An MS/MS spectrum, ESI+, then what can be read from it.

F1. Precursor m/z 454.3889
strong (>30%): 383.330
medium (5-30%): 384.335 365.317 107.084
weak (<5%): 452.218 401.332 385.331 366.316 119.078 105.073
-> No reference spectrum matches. Candidate ion formulas, none certain: C27H52NO4+ (score 0.17, explains 39%). Observed at 21.0 min.

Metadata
Source: Streptomyces
Instrument: GCT
Setting: marine sponge-associated
Material: bacterial culture isolated from marine sponge
Data set: Streptomyces from around Sabang island
MassIVE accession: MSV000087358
